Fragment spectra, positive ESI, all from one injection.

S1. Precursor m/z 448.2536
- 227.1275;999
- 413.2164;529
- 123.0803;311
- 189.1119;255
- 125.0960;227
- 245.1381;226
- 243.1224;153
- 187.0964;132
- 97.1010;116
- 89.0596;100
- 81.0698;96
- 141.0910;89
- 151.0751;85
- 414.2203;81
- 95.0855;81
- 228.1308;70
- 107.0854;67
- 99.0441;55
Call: Tentative composition C21H38NO9+. RT 4.6 min.
Annotated peaks: m/z 81.0698 C6H9+; m/z 89.0596 C4H9O2+; m/z 95.0855 C7H11+; m/z 97.1010 C7H13+; m/z 99.0441 C5H7O2+; m/z 107.0854 C8H11+; m/z 123.0803 C8H11O+; m/z 125.0960 C8H13O+; m/z 141.0910 C8H13O2+; m/z 151.0751 C9H11O2+; m/z 187.0964 C9H15O4+; m/z 189.1119 C9H17O4+; m/z 227.1275 C12H19O4+; m/z 243.1224 C12H19O5+; m/z 245.1381 C12H21O5+; m/z 413.2164 C21H33O8+ loss of H2O + NH3

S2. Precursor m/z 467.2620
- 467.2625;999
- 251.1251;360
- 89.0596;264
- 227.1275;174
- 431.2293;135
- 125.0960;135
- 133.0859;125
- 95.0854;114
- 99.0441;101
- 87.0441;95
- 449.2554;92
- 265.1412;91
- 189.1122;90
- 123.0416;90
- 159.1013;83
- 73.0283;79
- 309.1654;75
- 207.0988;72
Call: Ion C23H40NaO8+, likely [M+Na]+ of C23H40O8; structure open. This scan alone may not settle the call. RT 4.4 min.
Annotated peaks: m/z 73.0283 C3H5O2+; m/z 87.0441 C4H7O2+; m/z 89.0596 C4H9O2+; m/z 95.0854 C7H11+; m/z 99.0441 C5H7O2+; m/z 123.0416 C5H8NaO2+; m/z 125.0960 C8H13O+; m/z 133.0859 C6H13O3+; m/z 159.1013 C8H15O3+; m/z 189.1122 C9H17O4+; m/z 207.0988 C10H16NaO3+; m/z 227.1275 C12H19O4+; m/z 251.1251 C12H20NaO4+; m/z 265.1412 C13H22NaO4+; m/z 467.2625 C23H40NaO8+ precursor

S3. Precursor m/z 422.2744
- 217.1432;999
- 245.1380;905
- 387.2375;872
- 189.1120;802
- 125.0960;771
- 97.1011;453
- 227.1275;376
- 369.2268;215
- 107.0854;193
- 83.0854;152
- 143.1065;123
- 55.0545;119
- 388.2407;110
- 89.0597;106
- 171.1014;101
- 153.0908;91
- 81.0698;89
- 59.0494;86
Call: Tentative composition C20H40NO8+. RT 4.6 min.
Annotated peaks: m/z 55.0545 C4H7+; m/z 59.0494 C3H7O+; m/z 81.0698 C6H9+; m/z 83.0854 C6H11+; m/z 89.0597 C4H9O2+; m/z 97.1011 C7H13+; m/z 107.0854 C8H11+; m/z 125.0960 C8H13O+; m/z 143.1065 C8H15O2+; m/z 153.0908 C9H13O2+; m/z 171.1014 C9H15O3+; m/z 189.1120 C9H17O4+; m/z 217.1432 C11H21O4+; m/z 227.1275 C12H19O4+ loss of C8H21NO4; m/z 245.1380 C12H21O5+ loss of C8H19NO3; m/z 369.2268 C20H33O6+ loss of 2 H2O + NH3; m/z 387.2375 C20H35O7+ loss of H2O + NH3

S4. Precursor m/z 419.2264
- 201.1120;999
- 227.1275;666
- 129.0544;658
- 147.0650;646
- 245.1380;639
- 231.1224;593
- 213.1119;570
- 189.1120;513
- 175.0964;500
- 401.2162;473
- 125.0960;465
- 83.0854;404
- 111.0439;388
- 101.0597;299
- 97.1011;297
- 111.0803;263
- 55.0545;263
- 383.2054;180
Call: [M+H]+ of C20H34O9; a weak lead is (AA-BD)2 linear, O=C(O)CCCCC(=O)OCCCCOC(=O)CCCCC(=O)OCCCCO or something close to it. RT 4.5 min.
Annotated peaks: m/z 55.0545 C4H7+; m/z 83.0854 C6H11+; m/z 97.1011 C7H13+; m/z 101.0597 C5H9O2+; m/z 111.0439 C6H7O2+; m/z 111.0803 C7H11O+; m/z 125.0960 C8H13O+; m/z 129.0544 C6H9O3+; m/z 147.0650 C6H11O4+; m/z 175.0964 C8H15O4+; m/z 189.1120 C9H17O4+; m/z 201.1120 C10H17O4+; m/z 213.1119 C11H17O4+; m/z 227.1275 C12H19O4+ loss of C8H16O5; m/z 231.1224 C11H19O5+ loss of C9H16O4; m/z 245.1380 C12H21O5+ loss of C8H14O4; m/z 383.2054 C20H31O7+ loss of 2 H2O; m/z 401.2162 C20H33O8+ loss of H2O
Ranked candidates for C20H34O9 [M+H]+: (AA-BD)2 linear, O=C(O)CCCCC(=O)OCCCCOC(=O)CCCCC(=O)OCCCCO 0.30; not listed 0.70

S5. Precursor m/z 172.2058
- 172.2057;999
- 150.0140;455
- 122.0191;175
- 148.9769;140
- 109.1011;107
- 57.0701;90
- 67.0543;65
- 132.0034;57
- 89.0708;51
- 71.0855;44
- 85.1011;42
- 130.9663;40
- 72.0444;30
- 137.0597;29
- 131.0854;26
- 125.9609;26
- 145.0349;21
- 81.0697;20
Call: Tentative composition C11H26N+. This spectrum alone may not be enough to confirm it. RT 4.6 min.

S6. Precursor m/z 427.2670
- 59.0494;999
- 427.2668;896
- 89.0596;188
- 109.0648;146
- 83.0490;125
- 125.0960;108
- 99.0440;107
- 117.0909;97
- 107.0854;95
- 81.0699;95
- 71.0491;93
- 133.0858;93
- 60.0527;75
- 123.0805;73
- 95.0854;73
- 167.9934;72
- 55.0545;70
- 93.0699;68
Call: Small ions: 133.0858 C6H13O3+, 125.0960 C8H13O+, 123.0805 C8H11O+, 117.0909 C6H13O2+, 109.0648 C7H9O+, 107.0854 C8H11+, 99.0440 C5H7O2+, 95.0854 C7H11+, 93.0699 C7H9+, 89.0596 C4H9O2+, 83.0490 C5H7O+, 81.0699 C6H9+, 71.0491 C4H7O+, 59.0494 C3H7O+, 55.0545 C4H7+. Candidate ion formulas, none certain: C23H39O7+ (92% of fragment height). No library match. RT 4.5 min.

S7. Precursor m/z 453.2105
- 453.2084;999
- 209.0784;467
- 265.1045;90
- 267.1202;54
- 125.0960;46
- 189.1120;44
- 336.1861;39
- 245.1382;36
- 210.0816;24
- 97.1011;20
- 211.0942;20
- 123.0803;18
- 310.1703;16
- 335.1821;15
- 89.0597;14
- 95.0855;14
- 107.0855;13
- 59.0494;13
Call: Ion C21H34NaO9+, likely [M+Na]+ of C21H34O9; structure open. RT 4.5 min.
Annotated peaks: m/z 97.1011 C7H13+; m/z 125.0960 C8H13O+; m/z 189.1120 C9H17O4+; m/z 209.0784 C9H14NaO4+; m/z 211.0942 C9H16NaO4+; m/z 245.1382 C12H21O5+; m/z 265.1045 C12H18NaO5+ loss of C9H16O4; m/z 267.1202 C12H20NaO5+ loss of C9H14O4; m/z 453.2084 C21H34NaO9+ precursor

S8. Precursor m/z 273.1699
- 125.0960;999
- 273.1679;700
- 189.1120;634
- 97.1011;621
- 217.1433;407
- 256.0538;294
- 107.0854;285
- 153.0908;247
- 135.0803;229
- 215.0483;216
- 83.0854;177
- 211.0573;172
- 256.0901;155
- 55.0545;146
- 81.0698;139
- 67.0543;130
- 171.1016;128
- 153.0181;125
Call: Ion C14H25O5+, likely [M+H]+ of C14H24O5; structure open. RT 4.4 min.
Annotated peaks: m/z 55.0545 C4H7+; m/z 67.0543 C5H7+; m/z 81.0698 C6H9+ loss of C8H16O5; m/z 83.0854 C6H11+ loss of C8H14O5; m/z 97.1011 C7H13+ loss of C7H12O5; m/z 107.0854 C8H11+ loss of C6H14O5; m/z 125.0960 C8H13O+ loss of C6H12O4; m/z 135.0803 C9H11O+ loss of C5H14O4; m/z 153.0908 C9H13O2+ loss of C5H12O3; m/z 171.1016 C9H15O3+ loss of C5H10O2; m/z 189.1120 C9H17O4+ loss of C5H8O; m/z 217.1433 C11H21O4+ loss of C3H4O; m/z 273.1679 C14H25O5+ precursor

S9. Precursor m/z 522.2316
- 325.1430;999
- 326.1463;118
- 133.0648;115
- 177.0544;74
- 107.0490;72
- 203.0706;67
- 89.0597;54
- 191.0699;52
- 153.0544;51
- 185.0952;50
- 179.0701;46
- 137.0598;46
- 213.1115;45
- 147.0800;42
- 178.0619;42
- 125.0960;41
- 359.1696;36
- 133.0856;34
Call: Ion C26H36NO10+, likely [M+NH4]+ of C26H32O10; structure open. RT 4.5 min.
Annotated peaks: m/z 89.0597 C4H9O2+; m/z 107.0490 C7H7O+; m/z 125.0960 C8H13O+; m/z 133.0648 C9H9O+; m/z 137.0598 C8H9O2+; m/z 147.0800 C10H11O+; m/z 153.0544 C8H9O3+; m/z 177.0544 C10H9O3+; m/z 179.0701 C10H11O3+; m/z 185.0952 C13H13O+; m/z 191.0699 C11H11O3+; m/z 203.0706 C12H11O3+; m/z 213.1115 C11H17O4+; m/z 325.1430 C20H21O4+ loss of C6H15NO6
Ranked candidates for C26H32O10 [M+NH4]+: Myricatomentoside I, COc1c2ccc(c1OC1OC(CO)C(O)C(O)C1O)CCCCC(=O)CCc1ccc(O)c(c1)O2 0.15; COc1cc2ccc1Oc1cc(ccc1O)CCC(OC1OC(CO)C(O)C(O)C1O)CC(=O)CC2 0.06; not listed 0.79

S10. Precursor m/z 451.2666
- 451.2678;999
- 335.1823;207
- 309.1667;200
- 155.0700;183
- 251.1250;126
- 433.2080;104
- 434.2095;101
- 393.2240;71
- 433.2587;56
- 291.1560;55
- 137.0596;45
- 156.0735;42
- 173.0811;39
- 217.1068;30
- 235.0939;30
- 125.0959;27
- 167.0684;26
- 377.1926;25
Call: Tentative composition C23H40NaO7+. This scan alone may not settle the call. RT 4.6 min.
Annotated peaks: m/z 125.0959 C8H13O+; m/z 137.0596 C8H9O2+; m/z 155.0700 C8H11O3+; m/z 167.0684 C7H12NaO3+; m/z 173.0811 C8H13O4+; m/z 217.1068 C10H17O5+; m/z 235.0939 C11H16NaO4+; m/z 251.1250 C12H20NaO4+; m/z 291.1560 C15H24NaO4+ loss of C8H16O3; m/z 309.1667 C15H26NaO5+ loss of C8H14O2; m/z 335.1823 C17H28NaO5+ loss of C6H12O2; m/z 377.1926 C19H30NaO6+ loss of C4H10O; m/z 393.2240 C20H34NaO6+ loss of C3H6O; m/z 451.2678 C23H40NaO7+ precursor

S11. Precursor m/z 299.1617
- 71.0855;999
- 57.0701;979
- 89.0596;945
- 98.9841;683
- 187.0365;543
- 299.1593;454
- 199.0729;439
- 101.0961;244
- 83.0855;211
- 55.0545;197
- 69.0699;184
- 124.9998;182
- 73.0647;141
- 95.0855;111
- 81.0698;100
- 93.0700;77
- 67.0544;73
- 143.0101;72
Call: Tentative composition C12H28O6P+. Likely class: Organic phosphoric acids and derivatives. RT 4.6 min.
Annotated peaks: m/z 55.0545 C4H7+; m/z 57.0701 C4H9+; m/z 67.0544 C5H7+; m/z 69.0699 C5H9+; m/z 71.0855 C5H11+; m/z 73.0647 C4H9O+; m/z 81.0698 C6H9+; m/z 83.0855 C6H11+; m/z 89.0596 C4H9O2+; m/z 93.0700 C7H9+; m/z 95.0855 C7H11+; m/z 98.9841 H4O4P+; m/z 101.0961 C6H13O+ loss of C6H15O5P; m/z 124.9998 C2H6O4P+ loss of C10H22O2; m/z 143.0101 C2H8O5P+ loss of C10H20O; m/z 187.0365 C4H12O6P+ loss of C8H16; m/z 199.0729 C6H16O5P+ loss of C6H12O; m/z 299.1593 C12H28O6P+ precursor
Ranked candidates for C12H27O6P [M+H]+: 2-(2-octoxyethoxy)ethyl dihydrogen phosphate, CCCCCCCCOCCOCCOP(=O)(O)O 0.15; Bis(2-butoxyethyl) hydrogen phosphate, CCCCOCCOP(=O)(O)OCCOCCCC 0.11; bis(2-hydroxyethyl) octyl phosphate, CCCCCCCCOP(=O)(OCCO)OCCO 0.07; not listed 0.67

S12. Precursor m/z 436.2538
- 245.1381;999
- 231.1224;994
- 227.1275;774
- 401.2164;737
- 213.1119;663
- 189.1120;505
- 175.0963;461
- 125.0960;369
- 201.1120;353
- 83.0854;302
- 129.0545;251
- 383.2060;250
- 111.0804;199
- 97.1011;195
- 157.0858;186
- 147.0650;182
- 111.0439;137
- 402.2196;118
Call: Tentative composition C20H38NO9+. RT 4.5 min.
Annotated peaks: m/z 83.0854 C6H11+; m/z 97.1011 C7H13+; m/z 111.0439 C6H7O2+; m/z 111.0804 C7H11O+; m/z 125.0960 C8H13O+; m/z 129.0545 C6H9O3+; m/z 147.0650 C6H11O4+; m/z 157.0858 C8H13O3+; m/z 175.0963 C8H15O4+; m/z 189.1120 C9H17O4+; m/z 201.1120 C10H17O4+; m/z 213.1119 C11H17O4+; m/z 227.1275 C12H19O4+; m/z 231.1224 C11H19O5+; m/z 245.1381 C12H21O5+ loss of C8H17NO4; m/z 383.2060 C20H31O7+ loss of 2 H2O + NH3; m/z 401.2164 C20H33O8+ loss of H2O + NH3

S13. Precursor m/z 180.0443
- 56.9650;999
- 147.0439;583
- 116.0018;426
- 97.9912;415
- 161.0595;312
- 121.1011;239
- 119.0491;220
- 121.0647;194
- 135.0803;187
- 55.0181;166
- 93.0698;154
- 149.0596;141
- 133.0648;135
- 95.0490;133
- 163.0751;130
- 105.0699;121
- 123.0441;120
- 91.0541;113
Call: Probably not a sample metabolite as such: calcium adduct ion, CaC6H10N3O+. This scan alone may not settle the call. RT 4.4 min.

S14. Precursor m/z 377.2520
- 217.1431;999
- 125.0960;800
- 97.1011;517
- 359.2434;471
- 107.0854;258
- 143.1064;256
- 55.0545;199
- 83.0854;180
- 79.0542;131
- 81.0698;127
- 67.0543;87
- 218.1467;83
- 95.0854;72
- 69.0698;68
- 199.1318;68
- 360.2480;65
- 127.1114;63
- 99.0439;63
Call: Tentative composition C19H37O7+. RT 4.4 min.
Annotated peaks: m/z 55.0545 C4H7+; m/z 67.0543 C5H7+; m/z 69.0698 C5H9+; m/z 79.0542 C6H7+; m/z 81.0698 C6H9+; m/z 83.0854 C6H11+; m/z 95.0854 C7H11+; m/z 97.1011 C7H13+; m/z 99.0439 C5H7O2+; m/z 107.0854 C8H11+; m/z 125.0960 C8H13O+; m/z 127.1114 C8H15O+; m/z 143.1064 C8H15O2+; m/z 199.1318 C11H19O3+ loss of C8H18O4; m/z 217.1431 C11H21O4+ loss of C8H16O3; m/z 359.2434 C19H35O6+ loss of H2O

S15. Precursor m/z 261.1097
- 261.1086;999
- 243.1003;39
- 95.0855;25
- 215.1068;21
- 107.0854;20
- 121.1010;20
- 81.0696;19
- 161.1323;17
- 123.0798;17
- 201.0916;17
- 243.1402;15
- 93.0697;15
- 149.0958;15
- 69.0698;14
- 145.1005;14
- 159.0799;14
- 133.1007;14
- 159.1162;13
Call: Ion C13H18NaO4+, likely [M+Na]+ of C13H18O4; structure open. This scan alone may not settle the call. RT 4.4 min.
Annotated peaks: m/z 69.0698 C5H9+ loss of C8H9NaO4; m/z 81.0696 C6H9+ loss of C7H9NaO4; m/z 93.0697 C7H9+ loss of C6H9NaO4; m/z 95.0855 C7H11+ loss of C6H7NaO4; m/z 107.0854 C8H11+ loss of C5H7NaO4; m/z 121.1010 C9H13+ loss of C4H5NaO4; m/z 123.0798 C8H11O+ loss of C5H7NaO3; m/z 133.1007 C10H13+ loss of C3H5NaO4; m/z 145.1005 C11H13+ loss of C2H5NaO4; m/z 149.0958 C10H13O+ loss of C3H5NaO3; m/z 159.0799 C11H11O+ loss of C2H7NaO3; m/z 159.1162 C12H15+ loss of CH3NaO4; m/z 201.0916 C13H13O2+ loss of H5NaO2; m/z 261.1086 C13H18NaO4+ precursor

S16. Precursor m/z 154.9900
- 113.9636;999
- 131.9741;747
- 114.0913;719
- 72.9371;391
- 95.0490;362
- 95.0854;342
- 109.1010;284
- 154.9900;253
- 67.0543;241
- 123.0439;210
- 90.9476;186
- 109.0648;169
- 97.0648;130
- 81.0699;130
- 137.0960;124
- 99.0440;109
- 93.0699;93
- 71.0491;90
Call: Probably not a sample metabolite as such: iron adduct ion, FeC4H7N2O+. This scan alone may not settle the call. RT 4.6 min.

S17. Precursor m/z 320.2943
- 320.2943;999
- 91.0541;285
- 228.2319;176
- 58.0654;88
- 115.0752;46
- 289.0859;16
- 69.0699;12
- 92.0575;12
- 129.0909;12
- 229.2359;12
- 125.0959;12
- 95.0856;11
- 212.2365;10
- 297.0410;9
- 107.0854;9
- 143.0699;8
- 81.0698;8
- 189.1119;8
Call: Ion C21H38NO+, likely [M]+ of C21H38NO; structure open. Likely class: Benzene and substituted derivatives. RT 4.7 min.
Annotated peaks: m/z 58.0654 C3H8N+; m/z 69.0699 C5H9+; m/z 91.0541 C7H7+; m/z 125.0959 C8H13O+ loss of C13H25N; m/z 228.2319 C14H30NO+ loss of C7H8; m/z 320.2943 C21H38NO+ precursor
Ranked candidates for C21H38NO [M]+: benzyl-(12-hydroxydodecyl)-dimethylazanium, C[N+](C)(CCCCCCCCCCCCO)Cc1ccccc1 0.30; benzyl-(2-hydroxydodecyl)-dimethylazanium, CCCCCCCCCCC(O)C[N+](C)(C)Cc1ccccc1 0.11; not listed 0.59

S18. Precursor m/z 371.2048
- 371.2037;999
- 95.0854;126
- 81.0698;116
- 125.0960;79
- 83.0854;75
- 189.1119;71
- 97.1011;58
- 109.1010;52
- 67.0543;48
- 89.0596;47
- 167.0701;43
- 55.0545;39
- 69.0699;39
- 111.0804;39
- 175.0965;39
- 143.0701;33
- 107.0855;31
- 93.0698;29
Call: Small ions: 143.0701 C7H11O3+, 125.0960 C8H13O+, 111.0804 C7H11O+, 109.1010 C8H13+, 107.0855 C8H11+, 97.1011 C7H13+, 95.0854 C7H11+, 93.0698 C7H9+, 89.0596 C4H9O2+, 83.0854 C6H11+, 81.0698 C6H9+, 69.0699 C5H9+, 67.0543 C5H7+, 55.0545 C4H7+. No confident formula. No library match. RT 4.6 min.

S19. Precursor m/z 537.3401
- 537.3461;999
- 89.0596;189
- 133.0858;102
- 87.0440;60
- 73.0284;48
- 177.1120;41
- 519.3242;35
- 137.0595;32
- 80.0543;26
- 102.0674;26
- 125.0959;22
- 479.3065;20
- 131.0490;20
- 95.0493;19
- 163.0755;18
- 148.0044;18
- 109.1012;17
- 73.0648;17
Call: Small ions: 133.0858 C6H13O3+, 125.0959 C8H13O+, 109.1012 C8H13+, 95.0493 C6H7O+, 89.0596 C4H9O2+, 87.0440 C4H7O2+, 73.0648 C4H9O+, 73.0284 C3H5O2+. Candidate ion formulas, none certain: C30H49O8+ (83% of fragment height). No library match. RT 4.5 min.

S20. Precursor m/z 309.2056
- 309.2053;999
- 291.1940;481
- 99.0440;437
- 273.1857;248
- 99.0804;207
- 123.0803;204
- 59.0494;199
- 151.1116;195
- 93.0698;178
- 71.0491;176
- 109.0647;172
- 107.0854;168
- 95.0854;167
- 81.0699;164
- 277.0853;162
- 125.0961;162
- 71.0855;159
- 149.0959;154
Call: Composition C18H29O4+; not identified further. RT 4.6 min.
Annotated peaks: m/z 59.0494 C3H7O+; m/z 71.0491 C4H7O+; m/z 71.0855 C5H11+; m/z 81.0699 C6H9+; m/z 93.0698 C7H9+; m/z 95.0854 C7H11+; m/z 99.0440 C5H7O2+; m/z 99.0804 C6H11O+; m/z 107.0854 C8H11+; m/z 109.0647 C7H9O+; m/z 123.0803 C8H11O+ loss of C10H18O3; m/z 125.0961 C8H13O+ loss of C10H16O3; m/z 149.0959 C10H13O+ loss of C8H16O3; m/z 151.1116 C10H15O+ loss of C8H14O3; m/z 273.1857 C18H25O2+ loss of 2 H2O; m/z 309.2053 C18H29O4+ precursor

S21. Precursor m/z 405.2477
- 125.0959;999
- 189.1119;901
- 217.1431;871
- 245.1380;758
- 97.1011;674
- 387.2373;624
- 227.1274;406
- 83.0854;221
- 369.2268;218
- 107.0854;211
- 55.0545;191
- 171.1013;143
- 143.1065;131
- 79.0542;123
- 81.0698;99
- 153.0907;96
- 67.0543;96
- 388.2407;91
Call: Tentative composition C20H37O8+. RT 4.6 min.
Annotated peaks: m/z 55.0545 C4H7+; m/z 67.0543 C5H7+; m/z 79.0542 C6H7+; m/z 81.0698 C6H9+; m/z 83.0854 C6H11+; m/z 97.1011 C7H13+; m/z 107.0854 C8H11+; m/z 125.0959 C8H13O+; m/z 143.1065 C8H15O2+; m/z 153.0907 C9H13O2+; m/z 171.1013 C9H15O3+; m/z 189.1119 C9H17O4+; m/z 217.1431 C11H21O4+ loss of C9H16O4; m/z 227.1274 C12H19O4+ loss of C8H18O4; m/z 245.1380 C12H21O5+ loss of C8H16O3; m/z 369.2268 C20H33O6+ loss of 2 H2O; m/z 387.2373 C20H35O7+ loss of H2O

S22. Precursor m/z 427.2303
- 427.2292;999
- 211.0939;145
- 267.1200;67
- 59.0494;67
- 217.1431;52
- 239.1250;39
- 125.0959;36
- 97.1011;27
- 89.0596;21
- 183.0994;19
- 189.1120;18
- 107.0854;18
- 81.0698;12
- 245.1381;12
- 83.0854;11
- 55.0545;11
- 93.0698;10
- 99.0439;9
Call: Tentative composition C20H36NaO8+. RT 4.6 min.
Annotated peaks: m/z 55.0545 C4H7+; m/z 59.0494 C3H7O+; m/z 81.0698 C6H9+; m/z 83.0854 C6H11+; m/z 89.0596 C4H9O2+; m/z 93.0698 C7H9+; m/z 97.1011 C7H13+; m/z 99.0439 C5H7O2+; m/z 107.0854 C8H11+; m/z 125.0959 C8H13O+; m/z 183.0994 C8H16NaO3+; m/z 189.1120 C9H17O4+; m/z 211.0939 C9H16NaO4+; m/z 217.1431 C11H21O4+; m/z 239.1250 C11H20NaO4+ loss of C9H16O4; m/z 245.1381 C12H21O5+ loss of C8H15NaO3; m/z 267.1200 C12H20NaO5+ loss of C8H16O3; m/z 427.2292 C20H36NaO8+ precursor

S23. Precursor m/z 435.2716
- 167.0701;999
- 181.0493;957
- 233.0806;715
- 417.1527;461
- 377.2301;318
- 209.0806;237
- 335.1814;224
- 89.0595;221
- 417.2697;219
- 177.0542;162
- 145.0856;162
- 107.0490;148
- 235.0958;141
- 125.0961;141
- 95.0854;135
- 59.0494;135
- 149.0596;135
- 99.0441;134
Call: Small ions: 145.0856 C7H13O3+, 125.0961 C8H13O+, 107.0490 C7H7O+, 99.0441 C5H7O2+, 95.0854 C7H11+, 89.0595 C4H9O2+, 59.0494 C3H7O+. Candidate ion formulas, none certain: C23H40NaO6+ (85% of fragment height). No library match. RT 4.5 min.

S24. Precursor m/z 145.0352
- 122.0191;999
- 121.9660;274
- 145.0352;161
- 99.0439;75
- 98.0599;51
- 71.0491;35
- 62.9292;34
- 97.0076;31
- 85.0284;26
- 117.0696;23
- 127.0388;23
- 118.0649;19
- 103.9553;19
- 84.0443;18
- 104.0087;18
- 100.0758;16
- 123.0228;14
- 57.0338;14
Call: Small ions: 99.0439 C5H7O2+. No confident formula. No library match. RT 4.4 min.

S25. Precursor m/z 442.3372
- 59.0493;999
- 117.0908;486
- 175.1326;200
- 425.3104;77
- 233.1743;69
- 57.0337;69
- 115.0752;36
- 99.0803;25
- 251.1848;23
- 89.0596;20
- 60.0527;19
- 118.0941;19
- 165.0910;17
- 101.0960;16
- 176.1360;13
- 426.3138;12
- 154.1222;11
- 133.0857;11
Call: [M+NH4]+ of C21H44O8, probably PPG (7), CC(O)COC(C)COC(C)COC(C)COC(C)COC(C)COC(C)CO. Likely class: Organooxygen compounds. RT 4.5 min.
Annotated peaks: m/z 57.0337 C3H5O+; m/z 59.0493 C3H7O+; m/z 117.0908 C6H13O2+; m/z 175.1326 C9H19O3+; m/z 233.1743 C12H25O4+; m/z 425.3104 C21H45O8+ loss of NH3
Ranked candidates for C21H44O8 [M+NH4]+: PPG (7), CC(O)COC(C)COC(C)COC(C)COC(C)COC(C)COC(C)CO 0.86; CC(O)COCC(C)OCC(C)OCC(C)OCC(C)OCC(C)OCC(C)O 0.03; not listed 0.11

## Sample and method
Source given for the study: built environment
Acquired on: Q Exactive
Preparation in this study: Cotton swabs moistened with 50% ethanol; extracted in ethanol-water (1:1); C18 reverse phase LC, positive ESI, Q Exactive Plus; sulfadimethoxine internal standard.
Sample: material: linoleum surface swab; extract: 50% ethanol; method: C18 positive ESI Q Exactive Plus; setting: research building; surface location: floor_by_exit
Data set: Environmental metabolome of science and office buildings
Keywords: built environment
